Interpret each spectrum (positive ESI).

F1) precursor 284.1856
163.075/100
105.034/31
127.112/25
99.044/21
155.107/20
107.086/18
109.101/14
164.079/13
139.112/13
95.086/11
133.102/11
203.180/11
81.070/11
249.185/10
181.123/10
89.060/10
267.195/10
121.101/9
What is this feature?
Ion C15H26NO4+, likely [M+NH4]+ of C15H22O4; structure open. Confidence 0.92. Eluted at 3.7 min.
Assigned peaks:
  m/z 81.070 C6H9+
  m/z 95.086 C7H11+
  m/z 99.044 C5H7O2+
  m/z 105.034 C7H5O+
  m/z 107.086 C8H11+
  m/z 109.101 C8H13+
  m/z 121.101 C9H13+
  m/z 127.112 C8H15O+
  m/z 133.102 C10H13+
  m/z 139.112 C9H15O+
  m/z 155.107 C9H15O2+
  m/z 181.123 C11H17O2+

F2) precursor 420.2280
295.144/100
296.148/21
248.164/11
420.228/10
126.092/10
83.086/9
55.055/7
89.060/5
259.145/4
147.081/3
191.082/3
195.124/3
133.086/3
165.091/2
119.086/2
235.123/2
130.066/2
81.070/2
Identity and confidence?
Best ion formula, uncertain: C25H30N3O3+. Confidence 0.71. Eluted at 3.6 min.
Assigned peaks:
  m/z 55.055 C4H7+
  m/z 83.086 C6H11+
  m/z 126.092 C7H12NO+
  m/z 248.164 C15H22NO2+
  m/z 295.144 C18H19N2O2+
  m/z 420.228 C25H30N3O3+ (precursor)

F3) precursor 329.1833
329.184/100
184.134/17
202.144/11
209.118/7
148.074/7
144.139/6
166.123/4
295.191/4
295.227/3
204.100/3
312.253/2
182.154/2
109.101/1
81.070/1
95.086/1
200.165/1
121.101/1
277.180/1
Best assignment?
Best ion formula, uncertain: C17H26N2NaO3+. This ion alone may not settle the call. Confidence 0.73. Eluted at 3.6 min.
Assigned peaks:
  m/z 81.070 C6H9+
  m/z 95.086 C7H11+
  m/z 109.101 C8H13+
  m/z 121.101 C9H13+
  m/z 144.139 C8H18NO+
  m/z 148.074 C7H11NNaO+
  m/z 166.123 C10H16NO+
  m/z 182.154 C11H20NO+
  m/z 184.134 C10H18NO2+
  m/z 200.165 C11H22NO2+
  m/z 202.144 C10H20NO3+
  m/z 204.100 C10H15NNaO2+
  m/z 209.118 C12H17O3+
  m/z 277.180 C17H25O3+ loss of HN2Na
  m/z 329.184 C17H26N2NaO3+ (precursor)

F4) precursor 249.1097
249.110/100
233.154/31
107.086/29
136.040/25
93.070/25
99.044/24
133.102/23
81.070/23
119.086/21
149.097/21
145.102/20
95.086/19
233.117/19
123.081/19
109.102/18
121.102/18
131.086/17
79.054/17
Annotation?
Ion C12H18NaO4+, likely [M+Na]+ of C12H18O4; structure open. This scan alone may not settle the call. Confidence 0.90. Eluted at 3.6 min.
Assigned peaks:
  m/z 79.054 C6H7+
  m/z 81.070 C6H9+
  m/z 93.070 C7H9+
  m/z 95.086 C7H11+
  m/z 99.044 C5H7O2+
  m/z 107.086 C8H11+
  m/z 109.102 C8H13+
  m/z 119.086 C9H11+
  m/z 121.102 C9H13+
  m/z 123.081 C8H11O+
  m/z 131.086 C10H11+
  m/z 133.102 C10H13+
  m/z 145.102 C11H13+
  m/z 149.097 C10H13O+
  m/z 249.110 C12H18NaO4+ (precursor)

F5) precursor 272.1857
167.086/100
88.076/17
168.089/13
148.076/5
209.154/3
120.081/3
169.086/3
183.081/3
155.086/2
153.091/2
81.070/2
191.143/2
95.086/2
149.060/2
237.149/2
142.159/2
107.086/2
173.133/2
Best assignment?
Best ion formula, uncertain: C14H26NO4+. Some main peaks are unassigned, so the spectrum may be mixed. Eluted at 3.6 min.

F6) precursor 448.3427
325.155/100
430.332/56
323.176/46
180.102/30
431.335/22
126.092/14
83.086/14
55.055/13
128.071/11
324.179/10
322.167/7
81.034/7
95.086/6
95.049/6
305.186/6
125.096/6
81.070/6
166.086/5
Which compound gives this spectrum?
Best ion formula, uncertain: C27H46NO4+. Some main peaks are unassigned, so the spectrum may be mixed. Eluted at 3.5 min.

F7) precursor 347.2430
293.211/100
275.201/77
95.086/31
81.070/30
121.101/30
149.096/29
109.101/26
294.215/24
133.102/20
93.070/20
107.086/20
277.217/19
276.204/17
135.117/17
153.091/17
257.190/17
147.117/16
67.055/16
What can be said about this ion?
Ion C18H35O6+, likely [M+H]+ of C18H34O6; structure open. Likely class: Fatty Acyls. Confidence 0.98. Eluted at 3.8 min.
Assigned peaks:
  m/z 67.055 C5H7+
  m/z 81.070 C6H9+
  m/z 93.070 C7H9+
  m/z 95.086 C7H11+
  m/z 107.086 C8H11+
  m/z 109.101 C8H13+
  m/z 121.101 C9H13+
  m/z 133.102 C10H13+
  m/z 135.117 C10H15+
  m/z 147.117 C11H15+
  m/z 149.096 C10H13O+
  m/z 153.091 C9H13O2+
  m/z 257.190 C18H25O+ loss of H10O5
  m/z 275.201 C18H27O2+ loss of H8O4
  m/z 293.211 C18H29O3+ loss of 3 H2O
Chance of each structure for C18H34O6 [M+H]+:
  Phloionic acid, O=C(O)CCCCCCCC(O)C(O)CCCCCCCC(=O)O, p=0.30
  none of these, p=0.70

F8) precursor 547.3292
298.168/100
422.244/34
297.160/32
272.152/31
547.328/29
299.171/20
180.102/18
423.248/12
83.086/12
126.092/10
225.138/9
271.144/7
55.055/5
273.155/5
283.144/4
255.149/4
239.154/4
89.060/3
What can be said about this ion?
Best ion formula, uncertain: C32H43N4O4+. This scan alone may not settle the call. Confidence 0.69. Eluted at 3.6 min.
Assigned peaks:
  m/z 55.055 C4H7+
  m/z 83.086 C6H11+
  m/z 126.092 C7H12NO+
  m/z 180.102 C10H14NO2+
  m/z 225.138 C15H17N2+
  m/z 255.149 C16H19N2O+
  m/z 271.144 C16H19N2O2+
  m/z 272.152 C16H20N2O2+•
  m/z 283.144 C17H19N2O2+
  m/z 297.160 C18H21N2O2+
  m/z 298.168 C18H22N2O2+•
  m/z 422.244 C25H32N3O3+
  m/z 547.328 C32H43N4O4+ (precursor)

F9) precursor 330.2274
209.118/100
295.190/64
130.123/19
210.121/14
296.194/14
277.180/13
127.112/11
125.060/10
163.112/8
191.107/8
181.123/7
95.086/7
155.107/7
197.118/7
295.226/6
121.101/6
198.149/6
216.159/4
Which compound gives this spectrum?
Ion formula C17H32NO5+; adduct and structure open. This scan alone may not settle the call. Some main peaks are unassigned, so the spectrum may be mixed. Eluted at 3.6 min.

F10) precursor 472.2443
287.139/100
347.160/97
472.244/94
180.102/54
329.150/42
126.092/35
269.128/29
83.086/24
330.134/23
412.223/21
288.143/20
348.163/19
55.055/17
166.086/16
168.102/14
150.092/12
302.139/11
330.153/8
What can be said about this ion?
Best ion formula, uncertain: C25H34N3O6+. Confidence 0.59. Eluted at 3.6 min.
Assigned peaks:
  m/z 55.055 C4H7+
  m/z 83.086 C6H11+
  m/z 126.092 C7H12NO+
  m/z 150.092 C9H12NO+
  m/z 166.086 C9H12NO2+
  m/z 168.102 C9H14NO2+
  m/z 180.102 C10H14NO2+
  m/z 269.128 C16H17N2O2+
  m/z 287.139 C16H19N2O3+
  m/z 302.139 C17H20NO4+
  m/z 329.150 C18H21N2O4+
  m/z 330.134 C18H20NO5+
  m/z 347.160 C18H23N2O5+
  m/z 412.223 C23H30N3O4+ loss of C2H4O2
  m/z 472.244 C25H34N3O6+ (precursor)

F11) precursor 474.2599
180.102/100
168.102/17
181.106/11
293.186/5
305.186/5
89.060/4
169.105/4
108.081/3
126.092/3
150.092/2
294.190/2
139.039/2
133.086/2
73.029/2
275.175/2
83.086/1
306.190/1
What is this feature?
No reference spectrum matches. Formula candidates: C25H36N3O6+ 0.37. Eluted at 3.4 min.

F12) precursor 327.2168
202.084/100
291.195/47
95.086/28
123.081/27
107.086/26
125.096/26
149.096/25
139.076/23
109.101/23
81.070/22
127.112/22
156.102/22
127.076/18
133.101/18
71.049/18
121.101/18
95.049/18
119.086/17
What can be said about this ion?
Ion C18H31O5+, likely [M+H]+ of C18H30O5; structure open. Confidence 0.78. Eluted at 3.5 min.
Assigned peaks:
  m/z 71.049 C4H7O+
  m/z 81.070 C6H9+
  m/z 95.049 C6H7O+
  m/z 95.086 C7H11+
  m/z 107.086 C8H11+
  m/z 109.101 C8H13+
  m/z 119.086 C9H11+
  m/z 121.101 C9H13+
  m/z 123.081 C8H11O+
  m/z 125.096 C8H13O+
  m/z 127.076 C7H11O2+
  m/z 127.112 C8H15O+
  m/z 133.101 C10H13+
  m/z 139.076 C8H11O2+
  m/z 149.096 C10H13O+
  m/z 291.195 C18H27O3+ loss of 2 H2O

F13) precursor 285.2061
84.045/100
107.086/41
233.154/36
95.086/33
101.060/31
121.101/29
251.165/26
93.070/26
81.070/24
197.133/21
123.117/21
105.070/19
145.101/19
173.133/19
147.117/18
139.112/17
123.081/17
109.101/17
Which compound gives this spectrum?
Best ion formula, uncertain: C16H29O4+. Confidence 0.80. Eluted at 3.6 min.
Assigned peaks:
  m/z 81.070 C6H9+
  m/z 93.070 C7H9+
  m/z 95.086 C7H11+
  m/z 101.060 C5H9O2+
  m/z 105.070 C8H9+
  m/z 107.086 C8H11+
  m/z 109.101 C8H13+
  m/z 121.101 C9H13+
  m/z 123.081 C8H11O+
  m/z 123.117 C9H15+
  m/z 139.112 C9H15O+
  m/z 145.101 C11H13+
  m/z 147.117 C11H15+
  m/z 173.133 C13H17+
  m/z 197.133 C15H17+ loss of CH12O4
  m/z 233.154 C15H21O2+ loss of CH8O2
  m/z 251.165 C15H23O3+ loss of CH6O

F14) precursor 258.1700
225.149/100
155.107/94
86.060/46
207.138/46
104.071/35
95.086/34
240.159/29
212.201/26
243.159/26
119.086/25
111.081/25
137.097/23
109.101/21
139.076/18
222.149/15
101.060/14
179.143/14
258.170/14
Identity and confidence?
Ion formula C13H24NO4+; adduct and structure open. Confidence 1.00. Eluted at 3.3 min.
Assigned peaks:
  m/z 86.060 C4H8NO+
  m/z 95.086 C7H11+
  m/z 101.060 C5H9O2+
  m/z 104.071 C4H10NO2+
  m/z 109.101 C8H13+
  m/z 111.081 C7H11O+
  m/z 119.086 C9H11+
  m/z 137.097 C9H13O+
  m/z 139.076 C8H11O2+
  m/z 155.107 C9H15O2+
  m/z 179.143 C12H19O+ loss of CH5NO3
  m/z 222.149 C13H20NO2+ loss of 2 H2O
  m/z 240.159 C13H22NO3+ loss of H2O
  m/z 258.170 C13H24NO4+ (precursor)

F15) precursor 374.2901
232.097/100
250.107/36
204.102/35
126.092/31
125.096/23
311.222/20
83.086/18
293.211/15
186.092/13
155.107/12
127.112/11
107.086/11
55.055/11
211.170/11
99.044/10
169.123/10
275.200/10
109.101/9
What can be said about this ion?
Best ion formula, uncertain: C20H40NO5+. Confidence 0.54. Eluted at 3.5 min.
Assigned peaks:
  m/z 55.055 C4H7+
  m/z 83.086 C6H11+
  m/z 99.044 C5H7O2+
  m/z 107.086 C8H11+
  m/z 109.101 C8H13+
  m/z 125.096 C8H13O+
  m/z 127.112 C8H15O+
  m/z 155.107 C9H15O2+
  m/z 169.123 C10H17O2+
  m/z 211.170 C13H23O2+
  m/z 275.200 C18H27O2+ loss of C2H13NO3
  m/z 293.211 C18H29O3+ loss of C2H11NO2
  m/z 311.222 C18H31O4+ loss of C2H9NO

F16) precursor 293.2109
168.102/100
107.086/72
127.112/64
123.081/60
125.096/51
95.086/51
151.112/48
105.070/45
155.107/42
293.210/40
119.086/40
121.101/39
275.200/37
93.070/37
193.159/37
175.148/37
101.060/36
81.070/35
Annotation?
Ion formula C18H29O3+; adduct and structure open. Confidence 1.00. Eluted at 3.5 min.
Assigned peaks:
  m/z 81.070 C6H9+
  m/z 93.070 C7H9+
  m/z 95.086 C7H11+
  m/z 101.060 C5H9O2+
  m/z 105.070 C8H9+
  m/z 107.086 C8H11+
  m/z 119.086 C9H11+
  m/z 121.101 C9H13+
  m/z 123.081 C8H11O+
  m/z 125.096 C8H13O+
  m/z 127.112 C8H15O+
  m/z 151.112 C10H15O+
  m/z 155.107 C9H15O2+
  m/z 175.148 C13H19+
  m/z 193.159 C13H21O+
  m/z 275.200 C18H27O2+ loss of H2O
  m/z 293.210 C18H29O3+ (precursor)

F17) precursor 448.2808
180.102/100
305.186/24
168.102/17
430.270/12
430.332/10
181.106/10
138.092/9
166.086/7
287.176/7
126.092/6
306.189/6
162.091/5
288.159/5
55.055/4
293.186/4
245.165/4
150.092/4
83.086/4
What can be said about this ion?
Best ion formula, uncertain: C24H38N3O5+. Confidence 0.61. Eluted at 3.7 min.
Assigned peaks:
  m/z 55.055 C4H7+
  m/z 126.092 C7H12NO+
  m/z 138.092 C8H12NO+
  m/z 162.091 C10H12NO+
  m/z 166.086 C9H12NO2+
  m/z 168.102 C9H14NO2+
  m/z 180.102 C10H14NO2+
  m/z 245.165 C15H21N2O+
  m/z 287.176 C17H23N2O2+
  m/z 288.159 C17H22NO3+
  m/z 293.186 C16H25N2O3+
  m/z 305.186 C17H25N2O3+
  m/z 430.270 C24H36N3O4+ loss of H2O

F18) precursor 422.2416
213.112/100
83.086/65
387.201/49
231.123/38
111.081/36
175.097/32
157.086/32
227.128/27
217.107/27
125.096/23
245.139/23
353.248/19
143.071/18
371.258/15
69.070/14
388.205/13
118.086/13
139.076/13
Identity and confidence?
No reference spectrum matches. No confident formula. Low-mass fragments fit 157.086 C8H13O3+, 143.071 C7H11O3+, 125.096 C8H13O+, 118.086 C5H12NO2+, 111.081 C7H11O+, 83.086 C6H11+, 69.070 C5H9+. Eluted at 3.6 min.

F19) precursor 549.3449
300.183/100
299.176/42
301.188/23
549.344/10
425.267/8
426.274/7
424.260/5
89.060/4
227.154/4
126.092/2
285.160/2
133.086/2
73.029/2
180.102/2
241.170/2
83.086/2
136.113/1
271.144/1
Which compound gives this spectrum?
Best ion formula, uncertain: C32H45N4O4+. Likely class: Tetrapyrroles and derivatives. This scan alone may not settle the call. Confidence 0.90. Eluted at 3.7 min.
Assigned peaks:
  m/z 299.176 C18H23N2O2+
  m/z 300.183 C18H24N2O2+•
  m/z 424.260 C25H34N3O3+
  m/z 426.274 C25H36N3O3+
  m/z 549.344 C32H45N4O4+ (precursor)

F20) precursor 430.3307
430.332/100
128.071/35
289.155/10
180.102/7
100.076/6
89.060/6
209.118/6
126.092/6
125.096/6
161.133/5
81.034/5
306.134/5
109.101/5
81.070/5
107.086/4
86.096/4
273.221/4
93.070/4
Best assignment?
Ion C27H44NO3+, likely [M+H]+ of C27H43NO3; structure open. Confidence 0.72. Eluted at 3.4 min.
Assigned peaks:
  m/z 81.034 C5H5O+
  m/z 81.070 C6H9+
  m/z 86.096 C5H12N+
  m/z 93.070 C7H9+
  m/z 100.076 C5H10NO+
  m/z 107.086 C8H11+
  m/z 109.101 C8H13+
  m/z 125.096 C8H13O+
  m/z 126.092 C7H12NO+
  m/z 128.071 C6H10NO2+
  m/z 161.133 C12H17+
  m/z 180.102 C10H14NO2+
  m/z 209.118 C12H17O3+
  m/z 273.221 C19H29O+
  m/z 430.332 C27H44NO3+ (precursor)

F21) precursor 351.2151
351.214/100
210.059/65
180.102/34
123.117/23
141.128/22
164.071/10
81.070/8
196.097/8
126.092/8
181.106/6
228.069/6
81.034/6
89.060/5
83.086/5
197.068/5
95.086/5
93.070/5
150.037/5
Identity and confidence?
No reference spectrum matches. No confident formula. Low-mass fragments fit 141.128 C9H17O+, 126.092 C7H12NO+, 123.117 C9H15+, 95.086 C7H11+, 93.070 C7H9+, 89.060 C4H9O2+, 83.086 C6H11+, 81.070 C6H9+, 81.034 C5H5O+. Eluted at 3.5 min.

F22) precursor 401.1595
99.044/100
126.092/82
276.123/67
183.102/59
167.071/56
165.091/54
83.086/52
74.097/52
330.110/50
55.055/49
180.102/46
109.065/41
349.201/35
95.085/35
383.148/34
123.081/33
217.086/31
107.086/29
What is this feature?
Ion C22H25O7+, likely [M+H]+ of C22H24O7; structure open. Confidence 0.73. Eluted at 3.5 min.
Assigned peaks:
  m/z 55.055 C4H7+
  m/z 83.086 C6H11+
  m/z 95.085 C7H11+
  m/z 99.044 C5H7O2+
  m/z 107.086 C8H11+
  m/z 109.065 C7H9O+
  m/z 123.081 C8H11O+
  m/z 165.091 C10H13O2+
  m/z 167.071 C9H11O3+
  m/z 183.102 C10H15O3+
  m/z 217.086 C13H13O3+
  m/z 330.110 C18H18O6+•
  m/z 383.148 C22H23O6+ loss of H2O

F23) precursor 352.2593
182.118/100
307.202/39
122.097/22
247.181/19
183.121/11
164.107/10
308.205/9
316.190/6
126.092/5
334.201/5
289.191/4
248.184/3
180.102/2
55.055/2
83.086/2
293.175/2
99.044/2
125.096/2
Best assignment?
Best ion formula, uncertain: C19H34N3O3+. Confidence 0.82. Eluted at 3.7 min.
Assigned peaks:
  m/z 122.097 C8H12N+
  m/z 126.092 C7H12NO+
  m/z 164.107 C10H14NO+
  m/z 182.118 C10H16NO2+
  m/z 247.181 C15H23N2O+
  m/z 307.202 C17H27N2O3+ loss of C2H7N

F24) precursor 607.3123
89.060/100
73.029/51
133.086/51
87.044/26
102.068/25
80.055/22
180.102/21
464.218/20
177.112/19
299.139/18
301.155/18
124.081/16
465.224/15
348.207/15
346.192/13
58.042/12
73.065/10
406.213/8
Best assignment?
Best ion formula, uncertain: C33H43N4O7+. Confidence 0.59. Eluted at 3.8 min.
Assigned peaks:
  m/z 73.029 C3H5O2+
  m/z 73.065 C4H9O+
  m/z 87.044 C4H7O2+
  m/z 180.102 C10H14NO2+
  m/z 299.139 C17H19N2O3+
  m/z 301.155 C17H21N2O3+
  m/z 346.192 C22H24N3O+
  m/z 348.207 C22H26N3O+
  m/z 406.213 C24H28N3O3+
  m/z 464.218 C26H30N3O5+

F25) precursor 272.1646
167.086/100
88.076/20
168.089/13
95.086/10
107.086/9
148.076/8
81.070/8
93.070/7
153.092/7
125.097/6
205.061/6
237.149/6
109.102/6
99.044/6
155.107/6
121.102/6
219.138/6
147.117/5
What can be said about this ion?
Ion C17H22NO2+, likely [M+H]+ of C17H21NO2; structure open. Likely class: Benzene and substituted derivatives. This scan alone may not settle the call. Confidence 0.76. Eluted at 3.6 min.
Assigned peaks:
  m/z 81.070 C6H9+
  m/z 88.076 C4H10NO+
  m/z 93.070 C7H9+
  m/z 95.086 C7H11+
  m/z 99.044 C5H7O2+
  m/z 107.086 C8H11+
  m/z 109.102 C8H13+
  m/z 121.102 C9H13+
  m/z 125.097 C8H13O+
  m/z 147.117 C11H15+
  m/z 148.076 C9H10NO+
  m/z 153.092 C9H13O2+
  m/z 155.107 C9H15O2+
  m/z 167.086 C13H11+
  m/z 219.138 C14H19O2+ loss of C3H3N
Chance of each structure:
  Diphenhydramine-N-oxide, C[N+](C)([O-])CCOC(c1ccccc1)c1ccccc1 as [M+H]+, p=0.17
  (4-phenylphenyl)methyl butanoate, CCCC(=O)OCc1ccc(-c2ccccc2)cc1 as [M+NH4]+, p=0.13
  none of these, p=0.70

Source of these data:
Source: Homo sapiens
Instrument: Q Exactive
Study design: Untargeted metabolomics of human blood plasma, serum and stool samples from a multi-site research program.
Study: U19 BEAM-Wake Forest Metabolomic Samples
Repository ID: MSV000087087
